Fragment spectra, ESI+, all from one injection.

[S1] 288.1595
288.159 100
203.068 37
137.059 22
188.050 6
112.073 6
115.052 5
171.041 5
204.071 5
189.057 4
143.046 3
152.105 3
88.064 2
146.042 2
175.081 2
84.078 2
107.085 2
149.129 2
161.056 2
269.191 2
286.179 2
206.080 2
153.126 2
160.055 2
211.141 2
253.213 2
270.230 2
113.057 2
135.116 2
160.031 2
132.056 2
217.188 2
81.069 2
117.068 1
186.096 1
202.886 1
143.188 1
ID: Composition C17H22NO3+; not identified further. This scan alone may not settle the call. Observed at 4.3 min.

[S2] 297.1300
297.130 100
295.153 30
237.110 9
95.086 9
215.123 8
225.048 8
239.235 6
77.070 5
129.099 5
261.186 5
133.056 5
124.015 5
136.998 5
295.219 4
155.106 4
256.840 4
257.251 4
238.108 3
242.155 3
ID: Composition C13H22NaO6+; not identified further. This scan alone may not settle the call. Observed at 4.3 min.

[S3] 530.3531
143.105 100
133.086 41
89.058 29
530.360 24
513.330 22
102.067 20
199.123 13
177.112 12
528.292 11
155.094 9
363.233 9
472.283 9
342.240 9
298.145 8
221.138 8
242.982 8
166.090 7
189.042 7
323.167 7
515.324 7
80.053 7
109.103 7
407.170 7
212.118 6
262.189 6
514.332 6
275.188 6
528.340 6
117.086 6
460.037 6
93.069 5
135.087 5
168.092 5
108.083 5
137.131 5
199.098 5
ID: Ion formula probably C24H52NO11+. Observed at 4.3 min.

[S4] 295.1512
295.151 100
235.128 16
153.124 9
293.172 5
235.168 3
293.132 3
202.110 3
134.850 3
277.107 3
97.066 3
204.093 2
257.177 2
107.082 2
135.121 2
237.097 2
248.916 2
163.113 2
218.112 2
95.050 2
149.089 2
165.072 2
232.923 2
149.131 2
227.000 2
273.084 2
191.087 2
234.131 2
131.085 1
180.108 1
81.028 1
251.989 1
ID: Ion formula probably C14H24NaO5+. This scan alone may not settle the call. Observed at 4.3 min.

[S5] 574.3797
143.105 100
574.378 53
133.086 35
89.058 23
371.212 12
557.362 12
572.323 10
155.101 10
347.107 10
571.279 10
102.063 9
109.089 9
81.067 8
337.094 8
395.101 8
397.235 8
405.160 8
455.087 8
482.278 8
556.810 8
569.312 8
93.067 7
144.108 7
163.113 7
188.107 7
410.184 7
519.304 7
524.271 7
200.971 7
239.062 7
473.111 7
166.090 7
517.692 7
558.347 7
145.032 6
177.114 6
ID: Ion formula probably C26H56NO12+. Some main peaks are unassigned, so the spectrum may be mixed. Observed at 4.3 min.

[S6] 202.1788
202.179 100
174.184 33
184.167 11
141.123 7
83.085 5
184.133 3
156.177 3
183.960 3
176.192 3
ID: Composition C11H24NO2+; not identified further. This scan alone may not settle the call. Observed at 4.3 min.

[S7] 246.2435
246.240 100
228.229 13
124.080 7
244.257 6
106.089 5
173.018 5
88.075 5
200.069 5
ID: Ion formula probably C14H32NO2+. Observed at 4.3 min.

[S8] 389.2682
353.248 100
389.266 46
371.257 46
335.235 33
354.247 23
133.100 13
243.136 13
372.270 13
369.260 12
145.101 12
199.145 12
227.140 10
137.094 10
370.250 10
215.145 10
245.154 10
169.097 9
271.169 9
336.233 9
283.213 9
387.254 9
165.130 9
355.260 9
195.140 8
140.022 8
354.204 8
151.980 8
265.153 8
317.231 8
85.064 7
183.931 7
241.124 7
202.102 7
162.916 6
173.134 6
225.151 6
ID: Ion C24H37O4+, likely [M+H]+ of C24H36O4; structure open. Likely class: Steroids and steroid derivatives. Observed at 4.3 min.
Peak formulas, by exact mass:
- 389.266 = precursor
- 371.257 = C24H35O3+
- 353.248 = C24H33O2+
- 335.235 = C24H31O+
- 271.169 = C18H23O2+
- 245.154 = C16H21O2+
- 243.136 = C16H19O2+
- 145.101 = C11H13+
- 133.100 = C10H13+
- 85.064 = C5H9O+
Ranked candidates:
- 3,12-Diketocholanic acid, CC(CCC(=O)O)C1CCC2C3CCC4CC(=O)CCC4(C)C3CC(=O)C12C as [M+H]+: 0.33
- 7-Ketodeoxycholic acid, CC(CCC(=O)O)C1CCC2C3C(=O)CC4CC(O)CCC4(C)C3CC(O)C12C as [M+H-H2O]+: 0.08
- 7alpha-hydroxy-3-oxochol-4-en-24-oate, CC(CCC(=O)O)C1CCC2C3C(O)CC4=CC(=O)CCC4(C)C3CCC12C as [M+H]+: 0.05
- something else: 0.54

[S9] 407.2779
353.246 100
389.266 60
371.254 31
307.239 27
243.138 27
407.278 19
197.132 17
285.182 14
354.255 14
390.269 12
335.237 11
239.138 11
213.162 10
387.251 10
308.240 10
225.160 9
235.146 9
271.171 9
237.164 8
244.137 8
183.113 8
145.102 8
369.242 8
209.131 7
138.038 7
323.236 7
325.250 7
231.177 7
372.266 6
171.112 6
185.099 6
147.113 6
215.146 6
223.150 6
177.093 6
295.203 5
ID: Composition C24H39O5+; not identified further. This scan alone may not settle the call. Observed at 4.3 min.
Peak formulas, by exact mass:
- 407.278 = precursor
- 389.266 = C24H37O4+
- 354.255 = C24H34O2+•
- 353.246 = C24H33O2+
- 335.237 = C24H31O+
- 325.250 = C23H33O+
- 323.236 = C23H31O+
- 213.162 = C16H21+
- 209.131 = C16H17+
- 197.132 = C15H17+

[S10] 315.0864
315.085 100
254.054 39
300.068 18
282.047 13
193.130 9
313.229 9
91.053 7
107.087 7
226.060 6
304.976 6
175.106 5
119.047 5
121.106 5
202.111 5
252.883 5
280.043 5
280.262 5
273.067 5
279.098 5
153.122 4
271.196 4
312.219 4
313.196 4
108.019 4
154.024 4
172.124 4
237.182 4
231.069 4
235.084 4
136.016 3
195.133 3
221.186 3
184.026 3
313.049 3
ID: Composition C17H15O6+; not identified further. Observed at 4.4 min.

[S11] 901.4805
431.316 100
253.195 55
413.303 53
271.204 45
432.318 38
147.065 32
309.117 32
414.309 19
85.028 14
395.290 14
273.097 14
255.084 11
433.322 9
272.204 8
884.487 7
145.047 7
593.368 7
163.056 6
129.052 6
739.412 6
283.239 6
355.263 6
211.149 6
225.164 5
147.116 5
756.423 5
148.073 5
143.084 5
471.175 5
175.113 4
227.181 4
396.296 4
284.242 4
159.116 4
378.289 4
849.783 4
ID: Tentatively CC1OC(OC2C(OC3CCC4(C)C(=CCC5C4CCC4(C)C5CC5OC6(CCC(CO)CO6)C(C)C54)C3)OC(CO)C(O)C2OC2OC(CO)C(O)C(O)C2O)C(O)C(O)C1O or a related isomer (C45H72O18, [M+H]+). Likely class: Steroids and steroid derivatives. Observed at 4.4 min.
Peak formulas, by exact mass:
- 739.412 = C35H63O16+
- 593.368 = C33H53O9+
- 471.175 = C36H23O+
- 431.316 = C27H43O4+
- 413.303 = C27H41O3+
- 355.263 = C24H35O2+
- 309.117 = C12H21O9+
- 273.097 = C12H17O7+
- 271.204 = C19H27O+
- 253.195 = C19H25+
- 225.164 = C17H21+
- 147.116 = C11H15+
- 147.065 = C6H11O4+
- 85.028 = C4H5O2+

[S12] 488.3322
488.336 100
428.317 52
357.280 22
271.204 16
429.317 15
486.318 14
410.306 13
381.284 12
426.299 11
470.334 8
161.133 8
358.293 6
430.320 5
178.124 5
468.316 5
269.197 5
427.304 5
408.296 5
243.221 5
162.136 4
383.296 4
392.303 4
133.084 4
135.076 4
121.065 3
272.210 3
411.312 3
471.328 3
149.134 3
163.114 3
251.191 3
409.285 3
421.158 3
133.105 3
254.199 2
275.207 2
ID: Low-mass fragments fit 161.133 C12H17+, 121.065 C8H9O+. Formula: undetermined. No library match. Observed at 4.5 min.

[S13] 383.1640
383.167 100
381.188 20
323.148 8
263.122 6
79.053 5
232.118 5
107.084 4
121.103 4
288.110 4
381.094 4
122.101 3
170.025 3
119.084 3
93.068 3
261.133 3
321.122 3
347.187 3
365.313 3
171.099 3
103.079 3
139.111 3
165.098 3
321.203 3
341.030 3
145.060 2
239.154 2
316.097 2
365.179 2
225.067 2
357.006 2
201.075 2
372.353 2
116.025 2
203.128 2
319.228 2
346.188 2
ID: Precursor loses HCl to 347.187. Low-mass fragments fit 145.060 C5H9N2O3+. Formula: undetermined. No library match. Observed at 4.5 min.

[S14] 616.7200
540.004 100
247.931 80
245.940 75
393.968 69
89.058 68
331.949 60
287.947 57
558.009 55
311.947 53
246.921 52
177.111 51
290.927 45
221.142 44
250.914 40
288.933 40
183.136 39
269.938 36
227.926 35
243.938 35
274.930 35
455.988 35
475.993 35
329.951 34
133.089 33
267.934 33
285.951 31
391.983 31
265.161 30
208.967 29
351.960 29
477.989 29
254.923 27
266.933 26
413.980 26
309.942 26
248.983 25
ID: Likely inorganic or metal-containing ion. Observed at 4.5 min.

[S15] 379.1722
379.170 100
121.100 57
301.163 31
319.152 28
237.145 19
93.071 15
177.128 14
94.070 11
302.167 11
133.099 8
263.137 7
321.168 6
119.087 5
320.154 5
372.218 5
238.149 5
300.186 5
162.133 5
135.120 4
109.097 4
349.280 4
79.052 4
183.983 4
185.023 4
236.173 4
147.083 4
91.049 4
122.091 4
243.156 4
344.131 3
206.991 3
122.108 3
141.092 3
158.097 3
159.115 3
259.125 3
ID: Precursor loses C2H4O2 to 319.152. Low-mass fragments fit 158.097 C11H12N+. Formula: undetermined. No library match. Observed at 4.6 min.

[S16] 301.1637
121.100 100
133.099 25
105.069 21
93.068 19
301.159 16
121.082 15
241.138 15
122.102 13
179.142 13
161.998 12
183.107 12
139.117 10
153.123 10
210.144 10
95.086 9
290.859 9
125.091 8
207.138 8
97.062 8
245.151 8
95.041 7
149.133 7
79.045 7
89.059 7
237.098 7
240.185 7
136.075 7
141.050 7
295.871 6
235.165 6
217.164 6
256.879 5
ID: Composition C15H25O6+; not identified further. This scan alone may not settle the call. Observed at 4.6 min.

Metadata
Source: Homo sapiens
MS platform: maXis impact HD
Material: stool (fecal swab)
Extract: 90% ethanol-water
Method: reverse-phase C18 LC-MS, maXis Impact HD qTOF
Data set: American Gut Phase 1 - Metabolomics
